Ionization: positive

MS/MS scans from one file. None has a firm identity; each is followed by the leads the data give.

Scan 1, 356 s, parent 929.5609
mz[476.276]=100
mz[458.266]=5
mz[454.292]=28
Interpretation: Best ion formula, uncertain: C42H88N2NaO14P2+. (p = 0.60)

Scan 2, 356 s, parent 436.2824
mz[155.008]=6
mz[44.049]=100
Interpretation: A weak lead: LPE 16:0, C21H44NO7P, [M+H-H2O]+. This ion alone may not settle the call. (p = 0.50).
Fragment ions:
  44.049: C2H6N+
  155.008: C3H8O5P+

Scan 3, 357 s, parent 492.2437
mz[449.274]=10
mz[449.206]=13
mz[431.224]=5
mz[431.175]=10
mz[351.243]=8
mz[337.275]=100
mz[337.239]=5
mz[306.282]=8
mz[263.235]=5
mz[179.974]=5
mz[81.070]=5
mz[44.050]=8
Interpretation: A weak lead: LPE 16:0, C21H44NO7P, [M+K]+. This ion alone may not settle the call. (p = 0.60).
Fragment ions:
  44.050: C2H6N+
  81.070: C6H9+
  263.235: C18H31O+
  306.282: C20H36NO+
  449.206: C19H39KO7P+ (loss of C2H5N)

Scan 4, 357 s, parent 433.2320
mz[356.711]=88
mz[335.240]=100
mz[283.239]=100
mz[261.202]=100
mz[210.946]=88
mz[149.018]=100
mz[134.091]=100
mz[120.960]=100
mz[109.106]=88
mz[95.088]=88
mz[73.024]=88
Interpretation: The ion is C21H38O7P+. Possibly formed in the source. Some main peaks are unassigned, so the spectrum may be mixed.

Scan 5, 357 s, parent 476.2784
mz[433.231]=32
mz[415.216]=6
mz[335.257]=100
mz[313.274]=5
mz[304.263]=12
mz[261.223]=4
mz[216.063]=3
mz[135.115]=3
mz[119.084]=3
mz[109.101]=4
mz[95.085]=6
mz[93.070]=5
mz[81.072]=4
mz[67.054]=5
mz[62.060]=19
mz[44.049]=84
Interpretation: A weak lead: LPE 18:3, C23H42NO7P, [M+H]+. (p = 0.61).
Fragment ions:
  44.049: C2H6N+
  62.060: C2H8NO+
  67.054: C5H7+
  81.072: C6H9+
  93.070: C7H9+
  95.085: C7H11+
  261.223: C18H29O+
  304.263: C20H34NO+
  313.274: C19H37O3+
  335.257: C21H35O3+
  433.231: C21H38O7P+ (loss of C2H5N)

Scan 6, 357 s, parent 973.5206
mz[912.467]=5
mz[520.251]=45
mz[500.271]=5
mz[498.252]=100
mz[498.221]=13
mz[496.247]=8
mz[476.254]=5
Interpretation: A weak lead: LPE 18:3, C23H42NO7P, [2M+Na]+. This ion alone may not settle the call. (p = 0.54).
Fragment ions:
  912.467: C44H77NNaO13P2+ (loss of C2H7NO)

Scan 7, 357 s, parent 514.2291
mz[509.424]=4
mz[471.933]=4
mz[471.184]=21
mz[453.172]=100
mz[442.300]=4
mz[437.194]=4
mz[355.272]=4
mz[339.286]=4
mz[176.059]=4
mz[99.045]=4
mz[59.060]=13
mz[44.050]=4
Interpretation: Probably LPE 18:3, C23H42NO7P, as [M+K]+. This ion alone may not settle the call. (p = 0.76).
Fragment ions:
  339.286: C21H39O3+

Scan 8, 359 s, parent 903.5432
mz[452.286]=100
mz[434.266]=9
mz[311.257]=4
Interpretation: Probably LPE 16:1, C21H42NO7P, as [2M+H]+. This ion alone may not settle the call. (p = 0.77)

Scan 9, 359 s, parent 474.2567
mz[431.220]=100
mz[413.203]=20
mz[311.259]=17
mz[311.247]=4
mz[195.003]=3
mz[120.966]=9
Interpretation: A weak lead: LPE 16:1, C21H42NO7P, [M+Na]+. (p = 0.52).
Fragment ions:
  311.259: C19H35O3+
  413.203: C19H35NaO6P+ (loss of C2H7NO)
  431.220: C19H37NaO7P+ (loss of C2H5N)

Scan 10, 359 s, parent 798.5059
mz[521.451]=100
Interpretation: Probably PI 30:1, C39H73O13P, as [M+NH4]+. (p = 0.81)

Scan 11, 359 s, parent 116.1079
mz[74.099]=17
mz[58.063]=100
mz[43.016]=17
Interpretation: Best ion formula, uncertain: C6H14NO+. Some main peaks are unassigned, so the spectrum may be mixed.

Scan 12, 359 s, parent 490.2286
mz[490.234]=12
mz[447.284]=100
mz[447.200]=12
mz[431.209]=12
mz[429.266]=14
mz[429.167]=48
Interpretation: Best ion formula, uncertain: C21H42KNO7P+. This ion alone may not settle the call. Some main peaks are unassigned, so the spectrum may be mixed.

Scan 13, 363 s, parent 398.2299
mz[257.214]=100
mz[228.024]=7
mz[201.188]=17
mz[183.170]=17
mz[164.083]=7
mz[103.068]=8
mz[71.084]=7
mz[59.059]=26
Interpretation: Best ion formula, uncertain: C17H37NO7P+.

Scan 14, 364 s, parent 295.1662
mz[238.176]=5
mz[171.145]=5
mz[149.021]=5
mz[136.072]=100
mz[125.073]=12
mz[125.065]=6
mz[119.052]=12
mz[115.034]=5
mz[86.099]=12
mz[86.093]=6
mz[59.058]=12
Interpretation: [M+H]+ of C15H22N2O4; probably H-Tyr-Leu-OH, CC(C)CC(NC(=O)C(N)Cc1ccc(O)cc1)C(=O)O or a near isomer. (p = 0.88).
Structure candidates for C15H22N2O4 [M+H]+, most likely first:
  H-Tyr-Leu-OH, CC(C)CC(NC(=O)C(N)Cc1ccc(O)cc1)C(=O)O 37%
  H-Tyr-Ile-OH, CCC(C)C(NC(=O)C(N)Cc1ccc(O)cc1)C(=O)O 9%
  something else 54%
Fragment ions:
  125.073: C6H9N2O+
  149.021: C8H5O3+

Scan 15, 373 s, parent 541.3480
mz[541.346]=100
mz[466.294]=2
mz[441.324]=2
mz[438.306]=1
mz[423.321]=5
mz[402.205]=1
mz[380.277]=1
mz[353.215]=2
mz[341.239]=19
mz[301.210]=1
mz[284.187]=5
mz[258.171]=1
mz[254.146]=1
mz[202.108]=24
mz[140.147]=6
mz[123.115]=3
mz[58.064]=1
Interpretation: Best ion formula, uncertain: C28H49N2O8+. (p = 0.51).
Fragment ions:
  58.064: C3H8N+
  202.108: C9H16NO4+
  258.171: C13H24NO4+
  284.187: C15H26NO4+
  301.210: C15H29N2O4+
  353.215: C16H33O8+
  423.321: C24H43N2O4+
  438.306: C21H44NO8+
  441.324: C25H45O6+
  541.346: C28H49N2O8+ (precursor)

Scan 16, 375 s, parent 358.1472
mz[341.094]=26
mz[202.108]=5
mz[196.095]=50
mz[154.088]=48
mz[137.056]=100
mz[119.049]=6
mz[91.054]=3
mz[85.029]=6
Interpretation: Likely formula C16H23NO8 ([M+H]+, ion C16H24NO8+). Some main peaks are unassigned, so the spectrum may be mixed.

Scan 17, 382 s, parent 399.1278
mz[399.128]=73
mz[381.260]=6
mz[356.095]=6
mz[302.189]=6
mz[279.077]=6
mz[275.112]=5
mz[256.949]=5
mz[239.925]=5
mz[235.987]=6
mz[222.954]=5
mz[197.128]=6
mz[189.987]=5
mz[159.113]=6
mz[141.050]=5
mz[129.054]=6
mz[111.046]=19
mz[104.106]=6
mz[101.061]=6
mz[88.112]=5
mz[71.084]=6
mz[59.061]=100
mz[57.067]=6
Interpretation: [M+Na]+ of C17H20N4O6, probably Riboflavin, Cc1cc2nc3c(=O)[nH]c(=O)nc-3n(CC(O)C(O)C(O)CO)c2cc1C. This ion alone may not settle the call. (p = 0.84).
Fragment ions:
  59.061: C2H7N2+
  71.084: C5H11+
  88.112: C5H14N+
  101.061: C5H9O2+
  104.106: C5H14NO+
  129.054: C6H9O3+
  399.128: C17H20N4NaO6+ (precursor)

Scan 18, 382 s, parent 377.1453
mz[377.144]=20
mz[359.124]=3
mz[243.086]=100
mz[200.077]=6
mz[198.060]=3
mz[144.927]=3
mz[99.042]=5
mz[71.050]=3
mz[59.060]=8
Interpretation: [M+H]+ of C17H20N4O6, probably Riboflavin, Cc1cc2nc3c(=O)[nH]c(=O)nc-3n(CC(O)C(O)C(O)CO)c2cc1C. (p = 0.85).
Structure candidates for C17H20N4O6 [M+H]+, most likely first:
  Riboflavin, Cc1cc2nc3c(=O)[nH]c(=O)nc-3n(CC(O)C(O)C(O)CO)c2cc1C 85%
  something else 15%
Fragment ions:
  59.060: C2H7N2+
  377.144: C17H21N4O6+ (precursor)

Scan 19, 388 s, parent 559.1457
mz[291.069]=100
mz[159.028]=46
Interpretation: The ion is C20H24N8NaO10+. This ion alone may not settle the call. (p = 0.97)

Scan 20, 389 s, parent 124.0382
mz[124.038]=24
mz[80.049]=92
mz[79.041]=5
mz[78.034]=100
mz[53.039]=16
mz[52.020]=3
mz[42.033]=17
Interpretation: [M+H]+ of C6H5NO2, probably nicotinic acid, O=C(O)c1cccnc1. Class: Pyridines and derivatives. (p = 0.86).
Structure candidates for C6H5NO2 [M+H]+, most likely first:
  nicotinic acid, O=C(O)c1cccnc1 86%
  something else 14%
Fragment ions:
  42.033: C2H4N+ (loss of C4H2O2)
  53.039: C4H5+ (loss of C2HNO2)
  78.034: C5H4N+ (loss of CH2O2)
  80.049: C5H6N+ (loss of CO2)
  124.038: C6H6NO2+ (precursor)

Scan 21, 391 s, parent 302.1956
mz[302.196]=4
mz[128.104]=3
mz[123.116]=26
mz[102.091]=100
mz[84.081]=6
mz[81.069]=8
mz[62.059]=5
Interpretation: Tentatively CC1(C)CC(OC(=O)CCC(=O)O)CC(C)(C)N1CCO (C15H27NO5, [M+H]+). (p = 0.65).
Structure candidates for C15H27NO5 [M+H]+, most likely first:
  CC1(C)CC(OC(=O)CCC(=O)O)CC(C)(C)N1CCO 65%
  CC1(C)CC(O)CC(C)(C)N1CCOC(=O)CCC(=O)O 5%
  CCON1C(C)(C)CC(OC(=O)CCC(=O)O)CC1(C)C 4%
  CC(O)N1C(C)(C)CC(OC(=O)CCC(=O)O)CC1(C)C 3%
  something else 23%
Fragment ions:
  62.059: C2H8NO+
  81.069: C6H9+
  84.081: C5H10N+
  102.091: C5H12NO+
  123.116: C9H15+
  302.196: C15H28NO5+ (precursor)

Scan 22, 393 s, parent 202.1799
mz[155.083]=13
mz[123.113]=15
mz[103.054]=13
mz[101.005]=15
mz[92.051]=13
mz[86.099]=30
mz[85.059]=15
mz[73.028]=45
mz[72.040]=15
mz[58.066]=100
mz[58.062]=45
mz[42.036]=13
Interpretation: Best ion formula, uncertain: C11H24NO2+.
